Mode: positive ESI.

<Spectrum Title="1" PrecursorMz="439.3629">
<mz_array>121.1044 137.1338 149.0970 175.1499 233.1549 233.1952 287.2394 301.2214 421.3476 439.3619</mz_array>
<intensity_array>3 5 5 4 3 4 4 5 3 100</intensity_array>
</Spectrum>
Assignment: Likely formula C30H46O2 ([M+H]+, ion C30H47O2+). Likely class: Prenol lipids. This scan alone may not settle the call. RT 547 s.
Peak formulas, by exact mass: m/z 137.1338 C10H17+; m/z 149.0970 C10H13O+; m/z 175.1499 C13H19+; m/z 233.1549 C15H21O2+; m/z 287.2394 C20H31O+; m/z 421.3476 C30H45O+ loss of H2O; m/z 439.3619 precursor
Possible structures for C30H46O2 [M+H]+ (probability): CC1(CO)CCC2(C)CCC3(C)C(=CC(=O)C4C5(C)CC=CC(C)(C)C5CCC43C)C2C1: 6%; CC1CCC2(C)CCC3(C)C(=CC(=O)C4C5(C)CCC(=O)C(C)(C)C5CCC43C)C2C1C: 5%; Olean-12-ene-3,11-dione, CC1(C)CCC2(C)CCC3(C)C(=CC(=O)C4C5(C)CCC(=O)C(C)(C)C5CCC43C)C2C1: 5%; none of these: 84%

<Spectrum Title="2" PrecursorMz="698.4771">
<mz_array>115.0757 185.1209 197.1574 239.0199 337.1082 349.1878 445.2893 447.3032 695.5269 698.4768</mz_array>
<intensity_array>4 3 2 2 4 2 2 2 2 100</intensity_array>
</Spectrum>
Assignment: Best ion formula, uncertain: C38H69NO8P+. This scan alone may not settle the call. RT 550 s.

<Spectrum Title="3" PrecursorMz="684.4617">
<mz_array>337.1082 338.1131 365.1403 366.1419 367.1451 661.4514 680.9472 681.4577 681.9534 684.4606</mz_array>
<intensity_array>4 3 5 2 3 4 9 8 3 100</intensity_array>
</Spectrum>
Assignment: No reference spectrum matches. No formula scored well. RT 554 s.

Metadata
Sample origin: Homo sapiens
Acquired on: maXis
Preparation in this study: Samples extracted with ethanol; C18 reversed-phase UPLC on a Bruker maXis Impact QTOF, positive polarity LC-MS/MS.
Method: C18 RP-UPLC maXis Impact positive mode
Material: feces
Clinical group: healthy late preterm infant
